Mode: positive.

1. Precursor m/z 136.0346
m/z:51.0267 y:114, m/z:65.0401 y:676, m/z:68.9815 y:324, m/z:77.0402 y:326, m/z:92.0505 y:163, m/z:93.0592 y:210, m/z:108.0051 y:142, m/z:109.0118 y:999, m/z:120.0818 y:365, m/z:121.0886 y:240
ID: Unknown. RT = 35.8 min

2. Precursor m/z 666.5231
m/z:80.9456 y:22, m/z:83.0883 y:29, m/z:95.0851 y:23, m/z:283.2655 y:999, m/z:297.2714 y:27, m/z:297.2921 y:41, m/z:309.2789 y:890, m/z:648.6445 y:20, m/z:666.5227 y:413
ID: Ranked ion formulas (unconfirmed): C34H72N3O9+, score 0.10. RT = 35.8 min

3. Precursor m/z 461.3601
m/z:85.1007 y:61 ann:C6H13+, m/z:107.0879 y:80, m/z:119.0866 y:426 ann:C9H11+, m/z:120.0904 y:111, m/z:135.0796 y:276 ann:C9H11O+, m/z:136.0824 y:97, m/z:149.0240 y:586 ann:C8H5O3+, m/z:416.2127 y:999
ID: Tentative composition C29H49O4+. The call may need more than this one scan. RT = 35.9 min

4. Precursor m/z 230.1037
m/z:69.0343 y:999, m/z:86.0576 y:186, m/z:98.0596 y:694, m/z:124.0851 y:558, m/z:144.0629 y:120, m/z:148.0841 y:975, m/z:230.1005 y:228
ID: Tentative composition C10H16NO5+. The call may need more than this one scan. RT = 36.1 min

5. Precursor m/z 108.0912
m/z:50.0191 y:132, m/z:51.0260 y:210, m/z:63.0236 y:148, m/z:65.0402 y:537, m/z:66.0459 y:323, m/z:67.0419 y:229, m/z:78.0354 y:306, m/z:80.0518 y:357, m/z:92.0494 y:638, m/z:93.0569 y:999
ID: Unknown. RT = 36.1 min

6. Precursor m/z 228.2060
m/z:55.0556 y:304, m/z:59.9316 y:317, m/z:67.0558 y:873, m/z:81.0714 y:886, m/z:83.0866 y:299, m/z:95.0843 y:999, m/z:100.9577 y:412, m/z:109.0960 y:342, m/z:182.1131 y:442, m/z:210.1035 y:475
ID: Not annotated. RT = 36.1 min

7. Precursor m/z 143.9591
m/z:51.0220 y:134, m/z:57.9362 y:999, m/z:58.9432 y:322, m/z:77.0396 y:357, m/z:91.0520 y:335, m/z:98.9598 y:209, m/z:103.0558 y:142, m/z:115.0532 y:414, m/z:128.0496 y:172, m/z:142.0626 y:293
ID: No annotation. RT = 36.1 min

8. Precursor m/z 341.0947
m/z:60.0847 y:26, m/z:77.0403 y:58, m/z:152.0617 y:324 ann:C12H8+•, m/z:165.0793 y:63, m/z:168.0536 y:107, m/z:215.0251 y:97, m/z:228.0948 y:273 ann:C18H12+•, m/z:229.0327 y:50, m/z:251.0404 y:52, m/z:341.0956 y:999 ann:precursor
ID: Tentative composition C19H18O4P+. RT = 36.1 min.
Structure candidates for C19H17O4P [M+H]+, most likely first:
  (4-methylphenyl) diphenyl phosphate, Cc1ccc(OP(=O)(Oc2ccccc2)Oc2ccccc2)cc1: 0.23
  Diphenylcresyl phosphate, Cc1ccccc1OP(=O)(Oc1ccccc1)Oc1ccccc1: 0.18
  none of these: 0.59

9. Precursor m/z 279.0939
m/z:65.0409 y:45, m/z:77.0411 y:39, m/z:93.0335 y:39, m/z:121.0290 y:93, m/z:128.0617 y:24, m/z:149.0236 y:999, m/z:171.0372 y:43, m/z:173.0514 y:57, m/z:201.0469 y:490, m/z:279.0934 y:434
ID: Ion formula C18H16OP+; adduct and structure open. Some main peaks are unassigned, so the spectrum may be mixed. RT = 36.2 min

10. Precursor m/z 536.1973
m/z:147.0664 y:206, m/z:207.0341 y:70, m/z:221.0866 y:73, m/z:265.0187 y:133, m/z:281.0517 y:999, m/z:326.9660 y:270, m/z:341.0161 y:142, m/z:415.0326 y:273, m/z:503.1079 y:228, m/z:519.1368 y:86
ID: Reads as siloxane background ion. RT = 36.2 min

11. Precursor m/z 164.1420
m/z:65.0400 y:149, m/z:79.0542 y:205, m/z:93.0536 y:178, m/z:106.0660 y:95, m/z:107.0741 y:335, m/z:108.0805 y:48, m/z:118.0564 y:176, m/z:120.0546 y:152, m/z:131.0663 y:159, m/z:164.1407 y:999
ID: Losses from the precursor: C4H8 to 108.0805. By mass alone: 108.0805 C7H10N+, 79.0542 C6H7+. RT = 36.3 min

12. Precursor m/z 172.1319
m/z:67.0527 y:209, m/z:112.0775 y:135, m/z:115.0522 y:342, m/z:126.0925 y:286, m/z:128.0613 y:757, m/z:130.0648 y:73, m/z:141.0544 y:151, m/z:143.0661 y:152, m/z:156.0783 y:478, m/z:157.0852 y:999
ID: By mass alone: 126.0925 C7H12NO+. RT = 36.3 min

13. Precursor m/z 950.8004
m/z:525.4685 y:85, m/z:597.4756 y:90 ann:C35H65O7+, m/z:599.5096 y:331, m/z:879.6709 y:110, m/z:879.7172 y:556 ann:C52H97NO9+•, m/z:879.7574 y:999 ann:C53H101NO8+•, m/z:897.7404 y:194, m/z:915.7394 y:112, m/z:933.7534 y:131, m/z:933.7703 y:131 ann:C57H105O9+
ID: Tentative composition C57H108NO9+. RT = 36.3 min

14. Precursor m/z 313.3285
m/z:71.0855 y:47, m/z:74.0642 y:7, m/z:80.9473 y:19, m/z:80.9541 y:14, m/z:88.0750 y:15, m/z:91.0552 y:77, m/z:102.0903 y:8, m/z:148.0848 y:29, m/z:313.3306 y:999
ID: By mass alone: 91.0552 C7H7+, 88.0750 C4H10NO+, 71.0855 C5H11+. RT = 36.4 min

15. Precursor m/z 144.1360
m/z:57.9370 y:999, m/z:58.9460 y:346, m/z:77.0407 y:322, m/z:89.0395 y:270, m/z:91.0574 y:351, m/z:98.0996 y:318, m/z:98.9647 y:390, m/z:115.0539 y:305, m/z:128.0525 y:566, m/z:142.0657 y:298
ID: No annotation. RT = 36.5 min

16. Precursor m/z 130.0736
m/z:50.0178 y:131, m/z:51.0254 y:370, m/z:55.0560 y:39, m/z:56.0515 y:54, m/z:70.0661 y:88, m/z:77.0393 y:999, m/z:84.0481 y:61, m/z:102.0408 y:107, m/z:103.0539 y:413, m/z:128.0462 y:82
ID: By mass alone: 70.0661 C4H8N+. RT = 36.5 min

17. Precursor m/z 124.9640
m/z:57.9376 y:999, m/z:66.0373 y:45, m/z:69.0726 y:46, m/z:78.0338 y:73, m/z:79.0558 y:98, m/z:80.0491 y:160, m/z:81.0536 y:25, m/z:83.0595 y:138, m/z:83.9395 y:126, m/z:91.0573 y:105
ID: Unassigned. RT = 36.6 min

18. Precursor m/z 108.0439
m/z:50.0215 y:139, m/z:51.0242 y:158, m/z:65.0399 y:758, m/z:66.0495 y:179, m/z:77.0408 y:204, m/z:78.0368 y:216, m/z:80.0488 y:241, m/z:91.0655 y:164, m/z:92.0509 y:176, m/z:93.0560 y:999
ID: Ion C6H6NO+, likely [M+H]+ of C6H5NO; structure open. RT = 36.6 min

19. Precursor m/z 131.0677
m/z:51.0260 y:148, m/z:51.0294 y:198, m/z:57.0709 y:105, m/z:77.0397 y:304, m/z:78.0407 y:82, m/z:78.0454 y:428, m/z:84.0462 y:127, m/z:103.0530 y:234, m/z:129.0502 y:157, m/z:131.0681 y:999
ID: Tentative composition C9H8N+. What was isolated is the M+1 isotope of that ion. RT = 36.6 min

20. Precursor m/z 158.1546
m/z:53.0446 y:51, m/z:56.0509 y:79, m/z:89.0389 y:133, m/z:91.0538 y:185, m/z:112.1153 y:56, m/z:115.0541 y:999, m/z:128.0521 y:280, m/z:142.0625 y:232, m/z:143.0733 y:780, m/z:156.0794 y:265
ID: Unassigned. RT = 36.6 min

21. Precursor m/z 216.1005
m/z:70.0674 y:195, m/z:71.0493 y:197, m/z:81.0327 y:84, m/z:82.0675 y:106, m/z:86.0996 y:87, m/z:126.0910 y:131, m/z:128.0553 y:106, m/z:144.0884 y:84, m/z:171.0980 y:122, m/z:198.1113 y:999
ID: Tentative composition C11H15NNaO2+. Another ion of the same compound would help confirm this. RT = 36.6 min

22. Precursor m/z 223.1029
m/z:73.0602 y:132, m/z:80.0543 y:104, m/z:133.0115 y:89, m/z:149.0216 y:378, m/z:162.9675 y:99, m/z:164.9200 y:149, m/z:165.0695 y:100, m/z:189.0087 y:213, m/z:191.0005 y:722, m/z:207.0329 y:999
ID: Reads as siloxane background ion. RT = 36.6 min

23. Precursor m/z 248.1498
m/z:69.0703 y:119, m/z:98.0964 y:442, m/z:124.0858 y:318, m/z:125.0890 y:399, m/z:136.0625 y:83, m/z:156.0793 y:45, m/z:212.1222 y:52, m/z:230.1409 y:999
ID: Losses from the precursor: H2O to 230.1409. By mass alone: 98.0964 C6H12N+, 69.0703 C5H9+. RT = 36.6 min

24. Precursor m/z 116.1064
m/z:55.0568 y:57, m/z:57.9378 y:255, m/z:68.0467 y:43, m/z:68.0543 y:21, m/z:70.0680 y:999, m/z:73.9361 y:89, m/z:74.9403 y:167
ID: Tentative composition C6H14NO+. Some main peaks are unassigned, so the spectrum may be mixed. RT = 36.7 min

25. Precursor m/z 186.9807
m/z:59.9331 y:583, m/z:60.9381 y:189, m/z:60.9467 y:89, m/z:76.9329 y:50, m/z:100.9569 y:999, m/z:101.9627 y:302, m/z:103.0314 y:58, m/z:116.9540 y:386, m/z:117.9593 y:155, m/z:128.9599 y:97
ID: Reads as inorganic or metal-containing ion. RT = 36.7 min

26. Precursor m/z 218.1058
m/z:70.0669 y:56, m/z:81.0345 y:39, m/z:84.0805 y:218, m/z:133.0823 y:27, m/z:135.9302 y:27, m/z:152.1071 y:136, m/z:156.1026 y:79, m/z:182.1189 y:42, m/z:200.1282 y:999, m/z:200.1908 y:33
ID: By mass alone: 84.0805 C5H10N+. RT = 36.7 min

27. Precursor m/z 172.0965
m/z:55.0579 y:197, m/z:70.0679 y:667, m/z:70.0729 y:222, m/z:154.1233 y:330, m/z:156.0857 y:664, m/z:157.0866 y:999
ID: Tentative composition C8H14NO3+. RT = 36.7 min

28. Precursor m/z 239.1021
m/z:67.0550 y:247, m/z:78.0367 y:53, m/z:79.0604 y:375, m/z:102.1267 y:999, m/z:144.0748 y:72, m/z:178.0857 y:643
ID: By mass alone: 67.0550 C5H7+. RT = 36.8 min

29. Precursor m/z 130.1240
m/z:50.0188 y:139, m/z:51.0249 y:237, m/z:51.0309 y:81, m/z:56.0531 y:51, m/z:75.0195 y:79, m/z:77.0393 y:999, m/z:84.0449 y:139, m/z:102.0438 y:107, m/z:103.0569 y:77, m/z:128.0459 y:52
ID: Unknown. RT = 36.8 min

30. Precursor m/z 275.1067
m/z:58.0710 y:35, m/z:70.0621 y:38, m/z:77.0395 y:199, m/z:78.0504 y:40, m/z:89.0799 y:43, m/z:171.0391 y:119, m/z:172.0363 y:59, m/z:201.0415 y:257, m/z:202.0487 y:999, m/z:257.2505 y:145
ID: By mass alone: 171.0391 C6H7N2O4+, 77.0395 C6H5+. RT = 37.0 min

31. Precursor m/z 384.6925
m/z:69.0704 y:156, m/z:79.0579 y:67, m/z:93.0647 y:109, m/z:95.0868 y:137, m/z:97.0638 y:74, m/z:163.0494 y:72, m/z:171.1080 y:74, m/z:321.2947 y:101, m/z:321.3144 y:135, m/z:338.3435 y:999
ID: By mass alone: 95.0868 C7H11+, 69.0704 C5H9+. RT = 37.0 min

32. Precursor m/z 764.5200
m/z:60.0437 y:48, m/z:102.0747 y:63, m/z:102.1290 y:999, m/z:383.1511 y:162, m/z:495.2370 y:138 ann:C25H38NO7P+•, m/z:495.2826 y:368, m/z:548.5996 y:97, m/z:607.3792 y:255 ann:C34H56O7P+, m/z:663.4468 y:53, m/z:764.5125 y:228
ID: Tentative composition C43H75NO8P+. RT = 37.0 min

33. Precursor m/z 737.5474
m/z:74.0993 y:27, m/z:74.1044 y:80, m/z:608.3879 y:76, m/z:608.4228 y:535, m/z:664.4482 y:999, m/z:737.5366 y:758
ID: Ranked ion formulas (unconfirmed): C43H78O7P+, score 0.10. RT = 37.1 min

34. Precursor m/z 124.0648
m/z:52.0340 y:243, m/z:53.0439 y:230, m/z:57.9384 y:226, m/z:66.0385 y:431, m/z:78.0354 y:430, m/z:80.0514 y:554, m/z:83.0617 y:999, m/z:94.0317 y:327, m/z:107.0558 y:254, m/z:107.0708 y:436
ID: Not annotated. RT = 37.2 min

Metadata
Source given for the study: vinegar
Acquired on: Agilent 5977B,  TripleTOF5600
Material: commercial vinegar
Data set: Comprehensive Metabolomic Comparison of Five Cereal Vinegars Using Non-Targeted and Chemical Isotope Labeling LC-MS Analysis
